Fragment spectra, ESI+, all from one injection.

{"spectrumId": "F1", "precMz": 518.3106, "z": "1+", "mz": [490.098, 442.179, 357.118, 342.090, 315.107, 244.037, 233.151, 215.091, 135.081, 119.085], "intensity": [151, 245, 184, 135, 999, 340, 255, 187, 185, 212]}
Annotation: Fragments with one fitting formula: 135.081 C9H11O+, 119.085 C9H11+. Retention 8.0 min.

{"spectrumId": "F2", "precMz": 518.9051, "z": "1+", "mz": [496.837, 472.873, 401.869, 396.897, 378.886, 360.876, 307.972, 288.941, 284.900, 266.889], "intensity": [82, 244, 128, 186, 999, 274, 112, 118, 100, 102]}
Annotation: Reads as inorganic or metal-containing ion. Confidence 0.80. Retention 6.7 min.

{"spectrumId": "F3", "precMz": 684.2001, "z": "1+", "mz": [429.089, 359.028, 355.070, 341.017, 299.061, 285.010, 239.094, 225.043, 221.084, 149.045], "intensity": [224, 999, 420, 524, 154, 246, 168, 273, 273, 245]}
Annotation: Reads as siloxane background ion. Confidence 0.95. Retention 7.7 min.

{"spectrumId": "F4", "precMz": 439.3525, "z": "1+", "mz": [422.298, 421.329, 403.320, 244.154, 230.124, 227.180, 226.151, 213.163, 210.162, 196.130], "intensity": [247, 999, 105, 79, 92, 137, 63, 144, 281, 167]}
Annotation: Composition C25H47N2O4+; not identified further. This scan alone may not settle the call. Much of the strong signal is not assigned to this ion. Retention 9.5 min.

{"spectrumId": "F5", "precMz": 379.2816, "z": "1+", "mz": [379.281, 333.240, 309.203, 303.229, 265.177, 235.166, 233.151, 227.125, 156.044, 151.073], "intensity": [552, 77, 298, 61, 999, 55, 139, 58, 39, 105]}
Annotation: Candidate ion formulas, none certain: C21H40NaO4+ (89% of fragment height). Retention 9.2 min.

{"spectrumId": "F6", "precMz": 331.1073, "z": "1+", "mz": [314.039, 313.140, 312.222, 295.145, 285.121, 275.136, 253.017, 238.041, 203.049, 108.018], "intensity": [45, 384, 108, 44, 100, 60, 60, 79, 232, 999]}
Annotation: Best ion formula, uncertain: C20H15N2O3+. This scan alone may not settle the call. Much of the strong signal is not assigned to this ion. Retention 8.7 min.

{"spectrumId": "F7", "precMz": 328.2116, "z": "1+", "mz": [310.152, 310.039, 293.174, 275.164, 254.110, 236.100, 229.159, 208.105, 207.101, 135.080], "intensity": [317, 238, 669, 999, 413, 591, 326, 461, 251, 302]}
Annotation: C17H30NO5+; most likely C17H26O5 as [M+NH4]+. No structure assigned. Retention 9.0 min.

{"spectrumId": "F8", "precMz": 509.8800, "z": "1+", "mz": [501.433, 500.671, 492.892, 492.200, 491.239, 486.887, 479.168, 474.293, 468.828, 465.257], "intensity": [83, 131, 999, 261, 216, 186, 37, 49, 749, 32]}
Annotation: Reads as inorganic or metal-containing ion. This scan alone may not settle the call. Confidence 0.78. Retention 7.5 min.

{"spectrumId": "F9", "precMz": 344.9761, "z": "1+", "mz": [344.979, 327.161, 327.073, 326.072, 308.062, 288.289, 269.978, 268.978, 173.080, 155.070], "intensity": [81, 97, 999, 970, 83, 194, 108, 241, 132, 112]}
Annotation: Unassigned. Retention 7.6 min.

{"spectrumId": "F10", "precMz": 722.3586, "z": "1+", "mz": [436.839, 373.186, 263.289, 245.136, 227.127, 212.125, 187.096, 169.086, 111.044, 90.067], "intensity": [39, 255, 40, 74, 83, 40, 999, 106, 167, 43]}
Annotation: C33H56NO16+; most likely C33H52O16 as [M+NH4]+. No structure assigned. Likely class: Carboxylic acids and derivatives. Confidence 0.81. Retention 8.7 min.
Assigned peaks: 111.044 C6H7O2+; 169.086 C9H13O3+; 187.096 C9H15O4+; 227.127 C12H19O4+; 373.186 C18H29O8+

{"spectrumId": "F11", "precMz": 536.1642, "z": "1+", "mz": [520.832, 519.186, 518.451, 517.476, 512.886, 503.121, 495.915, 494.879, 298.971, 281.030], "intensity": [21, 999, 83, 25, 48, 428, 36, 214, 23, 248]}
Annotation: Reads as siloxane background ion. This scan alone may not settle the call. Confidence 0.93. Retention 7.3 min.

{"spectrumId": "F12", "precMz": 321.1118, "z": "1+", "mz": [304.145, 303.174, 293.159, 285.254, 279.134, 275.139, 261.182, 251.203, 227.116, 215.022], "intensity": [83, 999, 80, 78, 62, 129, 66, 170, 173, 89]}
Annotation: Composition C20H17O4+; not identified further. This scan alone may not settle the call. Much of the strong signal is not assigned to this ion. Retention 9.4 min.

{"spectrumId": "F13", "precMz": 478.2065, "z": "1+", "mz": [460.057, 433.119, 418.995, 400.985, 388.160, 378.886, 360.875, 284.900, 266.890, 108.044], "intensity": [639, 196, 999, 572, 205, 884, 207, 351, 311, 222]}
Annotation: Fragments with one fitting formula: 108.044 C6H6NO+. Retention 7.6 min.

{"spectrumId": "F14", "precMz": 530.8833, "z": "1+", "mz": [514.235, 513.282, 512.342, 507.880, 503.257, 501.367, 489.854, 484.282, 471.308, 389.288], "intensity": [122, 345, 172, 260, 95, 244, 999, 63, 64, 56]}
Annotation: Reads as inorganic or metal-containing ion. This scan alone may not settle the call. Confidence 0.78. Retention 7.9 min.

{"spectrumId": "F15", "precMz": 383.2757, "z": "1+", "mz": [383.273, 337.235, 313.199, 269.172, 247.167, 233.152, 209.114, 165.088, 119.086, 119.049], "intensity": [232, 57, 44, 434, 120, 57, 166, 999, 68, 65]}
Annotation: Fragments with one fitting formula: 119.086 C9H11+. Retention 8.9 min.

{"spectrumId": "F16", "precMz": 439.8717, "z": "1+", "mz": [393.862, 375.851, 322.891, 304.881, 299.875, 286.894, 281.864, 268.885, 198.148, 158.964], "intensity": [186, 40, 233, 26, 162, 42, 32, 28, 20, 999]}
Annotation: Reads as inorganic or metal-containing ion. Confidence 0.80. Retention 6.8 min.

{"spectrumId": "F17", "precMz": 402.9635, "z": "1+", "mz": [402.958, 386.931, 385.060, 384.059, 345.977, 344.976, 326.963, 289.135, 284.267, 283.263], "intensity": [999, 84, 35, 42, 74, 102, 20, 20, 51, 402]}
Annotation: Reads as inorganic or metal-containing ion. This scan alone may not settle the call. Confidence 0.69. Retention 7.1 min.

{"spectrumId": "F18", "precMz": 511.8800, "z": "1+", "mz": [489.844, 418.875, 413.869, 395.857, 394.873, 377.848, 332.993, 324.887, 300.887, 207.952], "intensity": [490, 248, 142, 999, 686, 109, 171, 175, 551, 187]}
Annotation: Reads as inorganic or metal-containing ion. Confidence 0.80. Retention 7.6 min.

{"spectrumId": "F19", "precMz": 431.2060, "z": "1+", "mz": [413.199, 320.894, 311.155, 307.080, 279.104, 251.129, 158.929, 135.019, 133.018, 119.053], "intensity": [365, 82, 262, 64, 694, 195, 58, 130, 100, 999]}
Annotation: Composition C24H31O7+; not identified further. This scan alone may not settle the call. Much of the strong signal is not assigned to this ion. Retention 8.0 min.

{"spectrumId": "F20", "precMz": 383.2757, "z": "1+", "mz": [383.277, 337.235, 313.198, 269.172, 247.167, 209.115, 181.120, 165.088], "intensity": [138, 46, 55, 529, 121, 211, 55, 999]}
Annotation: Candidate ion formulas, none certain: C20H40NaO5+ (87% of fragment height). Retention 8.0 min.

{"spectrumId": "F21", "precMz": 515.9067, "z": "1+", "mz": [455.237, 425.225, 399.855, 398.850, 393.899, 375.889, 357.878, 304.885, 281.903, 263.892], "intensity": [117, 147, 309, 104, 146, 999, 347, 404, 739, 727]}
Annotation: Reads as inorganic or metal-containing ion. Confidence 0.80. Retention 6.8 min.

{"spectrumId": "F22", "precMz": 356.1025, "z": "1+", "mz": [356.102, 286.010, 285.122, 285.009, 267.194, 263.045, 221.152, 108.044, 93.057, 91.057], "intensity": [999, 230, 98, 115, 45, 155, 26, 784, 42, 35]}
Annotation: Fragments with one fitting formula: 108.044 C6H6NO+. Candidate ion formulas, none certain: C21H14N3O3+ (40% of fragment height). Retention 8.5 min.

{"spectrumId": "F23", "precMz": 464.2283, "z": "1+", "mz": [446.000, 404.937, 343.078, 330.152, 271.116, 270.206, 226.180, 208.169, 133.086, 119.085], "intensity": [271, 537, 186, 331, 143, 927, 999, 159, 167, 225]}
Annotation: Best ion formula, uncertain: C24H34NO8+. This scan alone may not settle the call. Confidence 0.69. Retention 8.3 min.
Assigned peaks: 119.085 C9H11+; 133.086 C6H13O3+; 208.169 C13H22NO+; 226.180 C13H24NO2+; 270.206 C15H28NO3+

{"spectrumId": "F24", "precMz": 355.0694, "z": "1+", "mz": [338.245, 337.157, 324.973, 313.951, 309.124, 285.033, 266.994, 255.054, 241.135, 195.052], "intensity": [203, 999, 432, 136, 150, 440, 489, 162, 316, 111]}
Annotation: Reads as siloxane background ion. This scan alone may not settle the call. Confidence 0.93. Retention 7.4 min.

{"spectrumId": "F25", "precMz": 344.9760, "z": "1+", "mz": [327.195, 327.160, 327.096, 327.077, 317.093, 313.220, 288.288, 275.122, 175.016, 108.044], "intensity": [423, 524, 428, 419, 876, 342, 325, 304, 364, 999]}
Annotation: Fragments with one fitting formula: 108.044 C6H6NO+. Retention 8.8 min.

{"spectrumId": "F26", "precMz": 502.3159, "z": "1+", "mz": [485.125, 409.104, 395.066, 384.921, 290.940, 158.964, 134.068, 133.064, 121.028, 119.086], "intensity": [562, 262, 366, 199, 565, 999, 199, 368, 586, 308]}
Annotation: Best ion formula, uncertain: C29H44NO6+. This scan alone may not settle the call. Much of the strong signal is not assigned to this ion. Retention 7.2 min.

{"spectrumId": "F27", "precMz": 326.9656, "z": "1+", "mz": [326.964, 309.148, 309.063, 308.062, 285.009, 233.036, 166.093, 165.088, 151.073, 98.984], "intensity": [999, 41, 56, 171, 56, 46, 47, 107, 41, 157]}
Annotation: No confident match or formula. Retention 7.5 min.

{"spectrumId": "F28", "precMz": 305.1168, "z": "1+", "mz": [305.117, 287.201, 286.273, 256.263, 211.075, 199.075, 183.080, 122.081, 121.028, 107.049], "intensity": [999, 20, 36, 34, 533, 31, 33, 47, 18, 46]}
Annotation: C20H17O3+; most likely C20H16O3 as [M+H]+. No structure assigned. Confidence 0.89. Retention 9.4 min.
Possible structures for C20H16O3 [M+H]+ (probability): 4-[2,2-bis(4-hydroxyphenyl)ethenyl]phenol, Oc1ccc(C=C(c2ccc(O)cc2)c2ccc(O)cc2)cc1 (0.19); Cc1cc(C(=C2C=CC(=O)C=C2)c2ccc(O)cc2)ccc1O (0.14); something else (0.67)
Assigned peaks: 107.049 C7H7O+; 183.080 C13H11O+; 199.075 C13H11O2+; 211.075 C14H11O2+ loss of C6H6O; 305.117 precursor

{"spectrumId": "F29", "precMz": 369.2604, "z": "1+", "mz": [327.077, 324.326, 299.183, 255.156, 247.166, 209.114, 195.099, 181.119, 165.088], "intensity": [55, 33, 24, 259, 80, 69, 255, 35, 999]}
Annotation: Candidate ion formulas, none certain: C19H38NaO5+ (77% of fragment height). Retention 6.7 min.

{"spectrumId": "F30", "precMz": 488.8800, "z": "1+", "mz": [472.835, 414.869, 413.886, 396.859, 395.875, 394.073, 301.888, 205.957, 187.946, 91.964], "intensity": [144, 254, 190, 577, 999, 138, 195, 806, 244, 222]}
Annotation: Reads as inorganic or metal-containing ion. Confidence 0.80. Retention 6.7 min.

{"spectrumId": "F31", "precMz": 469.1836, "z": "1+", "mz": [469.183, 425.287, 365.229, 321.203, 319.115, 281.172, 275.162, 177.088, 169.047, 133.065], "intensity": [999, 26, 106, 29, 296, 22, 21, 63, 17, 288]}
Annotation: Best ion formula, uncertain: C24H30NaO8+. This scan alone may not settle the call. Confidence 0.76. Retention 9.2 min.
Assigned peaks: 133.065 C9H9O+; 169.047 C6H10NaO4+; 177.088 C9H14NaO2+; 275.162 C15H24NaO3+; 319.115 C15H20NaO6+; 469.183 precursor

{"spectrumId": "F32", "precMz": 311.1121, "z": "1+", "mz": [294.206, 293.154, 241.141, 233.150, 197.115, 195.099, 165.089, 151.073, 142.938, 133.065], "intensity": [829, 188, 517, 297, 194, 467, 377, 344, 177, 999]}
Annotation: Best ion formula, uncertain: C16H15N4O3+. This scan alone may not settle the call. Retention 7.1 min.

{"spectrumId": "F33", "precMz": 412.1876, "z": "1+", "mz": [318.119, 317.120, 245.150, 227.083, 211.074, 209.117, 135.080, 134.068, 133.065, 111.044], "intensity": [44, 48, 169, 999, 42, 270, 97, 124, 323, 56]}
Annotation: [M+NH4]+ of C21H27ClO5, probably CC(C)(c1ccc(OCC(O)CO)cc1)c1ccc(OCC(O)CCl)cc1. Confidence 0.84. Retention 9.0 min.
Possible structures for C21H27ClO5 [M+NH4]+ (probability): CC(C)(c1ccc(OCC(O)CO)cc1)c1ccc(OCC(O)CCl)cc1 (0.84); something else (0.16)
Assigned peaks: 111.044 C6H7O2+; 133.065 C9H9O+; 135.080 C9H11O+; 209.117 C12H17O3+ from *C(C)(C)c1ccc(OCC(O)CO)cc1; 227.083 C12H16ClO2+ from *C(C)(C)c1ccc(OCC(O)CCl)cc1

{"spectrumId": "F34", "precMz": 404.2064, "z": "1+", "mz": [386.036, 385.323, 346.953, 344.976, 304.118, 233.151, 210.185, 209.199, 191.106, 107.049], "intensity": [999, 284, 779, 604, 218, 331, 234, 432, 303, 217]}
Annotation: Best ion formula, uncertain: C22H30NO6+. This scan alone may not settle the call. Retention 9.5 min.

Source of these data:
Organism: Homo sapiens
Mass spectrometer: LTQ Orbitrap Velos
Study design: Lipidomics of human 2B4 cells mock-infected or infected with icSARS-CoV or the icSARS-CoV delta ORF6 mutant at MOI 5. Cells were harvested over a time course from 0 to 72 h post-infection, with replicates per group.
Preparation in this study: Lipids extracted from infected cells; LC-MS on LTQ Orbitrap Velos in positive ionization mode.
Sample: method: lipidomics, positive ionization, LTQ Orbitrap Velos; dose: MOI 5; treatment: icSARS-CoV delta ORF6 mutant infection; strain: 2B4; time: 24 h post-infection; material: cells
Data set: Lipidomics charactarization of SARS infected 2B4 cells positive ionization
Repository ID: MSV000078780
